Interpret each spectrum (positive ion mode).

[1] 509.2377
59.9488 2
87.9432 2
194.1739 3
224.7632 3
232.1896 3
245.0634 6 C8H14NaO7+
287.0351 4
289.0521 22 C9H14NaO9+
334.7370 8
334.7803 7
341.6788 3
342.2803 3
368.2560 3 C21H36O5+•
465.2452 12 C23H38NaO8+ (loss of CO2)
491.2249 16 C24H36NaO9+ (loss of H2O)
491.2886 3
509.2361 100 C24H38NaO10+ precursor
-> C24H38NaO10+; most likely C24H38O10 as [M+Na]+. No structure assigned. A better scan would help confirm this. Confidence 0.89. It comes off at 328 s.

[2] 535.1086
69.0340 3
81.0339 3
85.0288 10 C4H5O2+
87.0080 2
97.0286 3
99.0443 3
105.0184 4 C3H5O4+
109.0285 7 C6H5O2+
127.0389 13 C6H7O3+
145.0493 4
159.0285 6 C6H7O5+
287.0542 100 C15H11O6+
-> [M+H]+ of C24H22O14; probably UNII-Y21Y84KXUM, O=C(O)CC(=O)OCC1OC(Oc2c(-c3ccc(O)cc3)oc3cc(O)cc(O)c3c2=O)C(O)C(O)C1O or a near isomer. Confidence 0.76. It comes off at 297 s.
Chance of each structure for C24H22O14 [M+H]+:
  UNII-Y21Y84KXUM, O=C(O)CC(=O)OCC1OC(Oc2c(-c3ccc(O)cc3)oc3cc(O)cc(O)c3c2=O)C(O)C(O)C1O: 0.76
  none of these: 0.24

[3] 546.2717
81.0702 11 C6H9+
88.0758 6
95.0860 12 C7H11+
103.0563 45
105.0182 5 C3H5O4+
105.0701 7 C8H9+
107.0855 11 C8H11+
119.0855 28 C9H11+
121.1011 4
131.0854 8 C10H11+
145.1010 82 C11H13+
159.1168 12 C12H15+
161.1323 36 C12H17+
201.1633 75 C15H21+
205.1391 26
219.1739 22 C15H23O+
223.1493 7 C17H19+
263.1808 100 C20H23+
-> Ion formula probably C26H44NO9S+. Confidence 0.51. It comes off at 321 s.

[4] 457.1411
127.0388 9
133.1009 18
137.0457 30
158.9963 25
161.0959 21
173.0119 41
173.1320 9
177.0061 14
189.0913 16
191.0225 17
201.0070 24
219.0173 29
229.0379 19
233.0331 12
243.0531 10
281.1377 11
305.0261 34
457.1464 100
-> Fragments with one fitting formula: 173.1320 C13H17+, 133.1009 C10H13+. It comes off at 297 s.

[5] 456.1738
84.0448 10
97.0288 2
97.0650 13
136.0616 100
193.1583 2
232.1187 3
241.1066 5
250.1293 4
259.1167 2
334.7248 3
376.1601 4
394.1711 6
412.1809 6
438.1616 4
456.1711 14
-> Fragments with one fitting formula: 97.0650 C6H9O+, 84.0448 C4H6NO+. It comes off at 310 s.

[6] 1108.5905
85.0289 15 C4H5O2+
97.0286 7 C5H5O2+
115.0391 5 C5H7O3+
127.0390 6 C6H7O3+
145.0492 21 C6H9O4+
163.0602 10 C6H11O5+
187.1478 8 C14H19+
191.1786 16 C14H23+
201.1636 6 C15H21+
325.1136 6 C12H21O10+
353.2466 22 C24H33O2+
371.2563 7
391.3357 10 C29H43+
437.3406 81 C30H45O2+
455.3509 100 C30H47O3+
473.3617 28 C30H49O4+
617.4043 4 C36H57O8+
746.1685 5
-> Tentatively CC1(C)CCC2(C(=O)OC3OC(CO)C(O)C(O)C3O)CCC3(C)C(=CCC4C5(C)CCC(OC6OCC(O)C(OC7OC(CO)C(O)C(O)C7O)C6OC6OC(CO)C(O)C(O)C6O)C(C)(CO)C5CCC43C)C2C1 or a related isomer (C53H86O23, [M+NH4]+). Class: Prenol lipids. Confidence 0.52. It comes off at 301 s.

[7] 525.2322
245.0610 7 C17H9O2+
259.1973 6
277.1761 8
289.0522 88 C9H14NaO9+
292.8622 6
334.6862 10
334.7271 24
463.2308 9 C23H36NaO8+ (loss of CH2O3)
481.2411 23 C23H38NaO9+ (loss of CO2)
525.2295 100 C24H38NaO11+ precursor
-> C24H38NaO11+; most likely C24H38O11 as [M+Na]+. No structure assigned. Confidence 0.89. It comes off at 316 s.

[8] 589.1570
97.0287 6 C5H5O2+
99.0079 4 C4H3O3+
109.0285 5 C6H5O2+
123.0440 10 C7H7O2+
127.0389 8 C6H7O3+
141.0544 30 C7H9O3+
145.0494 3
159.0650 19 C7H11O4+
213.0754 2
267.0861 2
285.0964 2
287.0544 100 C15H11O6+
-> Ion formula probably C28H29O14+. Confidence 0.76. It comes off at 337 s.

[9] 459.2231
71.0497 34 C4H7O+
85.0288 11 C4H5O2+
95.0859 11 C7H11+
105.0183 11 C3H5O4+
107.0856 7 C8H11+
109.0286 9 C6H5O2+
109.1013 17 C8H13+
119.0856 20 C9H11+
121.1012 6 C9H13+
123.0804 29 C8H11O+
123.1168 79 C9H15+
127.0389 33 C6H7O3+
133.1010 19 C10H13+
135.1167 16 C10H15+
175.1479 100 C13H19+
193.1584 98 C13H21O+
211.1688 11 C13H23O2+
231.0497 7 C9H11O7+
-> Ion formula probably C22H35O10+. Confidence 0.85. It comes off at 320 s.

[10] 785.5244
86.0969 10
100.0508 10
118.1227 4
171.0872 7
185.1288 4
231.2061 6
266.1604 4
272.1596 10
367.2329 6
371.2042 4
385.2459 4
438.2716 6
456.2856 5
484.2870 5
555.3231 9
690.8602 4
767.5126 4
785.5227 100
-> Losses from the precursor: H2O to 767.5126. Fragments with one fitting formula: 171.0872 C6H11N4O2+, 118.1227 C6H16NO+, 86.0969 C5H12N+. Possible markers: 86.0969 (leucine or isoleucine immonium). It comes off at 325 s.

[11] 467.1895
201.0375 4 C6H10NaO6+
201.1640 5 C15H21+
203.0524 21 C6H12NaO6+
313.0524 17 C11H14NaO9+ (loss of C10H18O)
315.0680 100 C11H16NaO9+ (loss of C10H16O)
355.1718 6 C16H28NaO7+ (loss of C5H4O3)
467.1877 48 C21H32NaO10+ precursor
-> C21H32NaO10+; most likely C21H32O10 as [M+Na]+. No structure assigned. Confidence 0.87. It comes off at 321 s.

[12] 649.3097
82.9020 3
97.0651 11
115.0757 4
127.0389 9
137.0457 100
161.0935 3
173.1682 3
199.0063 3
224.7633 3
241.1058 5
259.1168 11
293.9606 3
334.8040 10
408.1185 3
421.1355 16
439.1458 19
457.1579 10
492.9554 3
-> Candidate ion formulas, none certain: C34H46N2NaO9+ (score 0.08, explains 73%). Fragments with one fitting formula: 97.0651 C6H9O+. It comes off at 338 s.

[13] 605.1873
85.0288 16 C4H5O2+
127.0386 13 C6H7O3+
137.0595 100 C8H9O2+
161.0591 18 C10H9O2+
163.0748 28 C10H11O2+
191.0698 53 C11H11O3+
217.0853 26 C13H13O3+
277.0861 15 C18H13O3+
289.0851 29 C19H13O3+
291.1006 24 C19H15O3+
307.0963 49 C19H15O4+
309.1105 17
321.1111 71 C20H17O4+
323.1266 39 C20H19O4+
327.1222 47 C19H19O5+
339.1202 59
341.1368 22
357.1311 35
-> C29H33O14+; most likely C29H32O14 as [M+H]+. No structure assigned. Confidence 0.83. It comes off at 319 s.

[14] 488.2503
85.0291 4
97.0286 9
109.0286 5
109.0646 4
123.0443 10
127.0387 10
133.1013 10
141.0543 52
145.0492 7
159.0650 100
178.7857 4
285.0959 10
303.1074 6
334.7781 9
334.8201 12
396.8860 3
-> Candidate ion formulas, none certain: C23H38NO10+ (score 0.37, explains 81%). Fragments with one fitting formula: 133.1013 C10H13+, 123.0443 C7H7O2+, 97.0286 C5H5O2+. It comes off at 340 s.

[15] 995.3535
69.9469 2
103.0834 2
175.0367 14 C8H8NaO3+
178.0474 3
513.1140 3
543.6750 3
637.2238 3 C32H38NaO12+
668.4646 3
669.1229 3
773.8311 3
786.7542 3
798.2719 8
812.4377 3
833.3013 13
995.3491 100 C48H60NaO21+ precursor
-> C48H60NaO21+; most likely C48H60O21 as [M+Na]+. No structure assigned. Class: Lignan glycosides. A better scan would help confirm this. Confidence 0.89. It comes off at 305 s.
Chance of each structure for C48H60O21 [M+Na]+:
  COc1cc(C(O)C(CO)Oc2c(OC)cc(C3OCC4C(c5cc(OC)c(OC(CO)C(O)c6ccc(OC7OC(CO)C(O)C(O)C7O)c(OC)c6)c(OC)c5)OCC34)cc2OC)ccc1O (in silico): 0.06
  COc1cc(C(O)C(CO)Oc2c(OC)cc(C3CC4OC(c5cc(OC)c(OC(CO)C(O)c6ccc(OC7OC(CO)C(O)C(O)C7O)c(OC)c6)c(OC)c5)CC4O3)cc2OC)ccc1O (in silico): 0.05
  none of these: 0.89

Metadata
Species: Eryngium yuccifolium
MS platform: Orbitrap Fusion
Run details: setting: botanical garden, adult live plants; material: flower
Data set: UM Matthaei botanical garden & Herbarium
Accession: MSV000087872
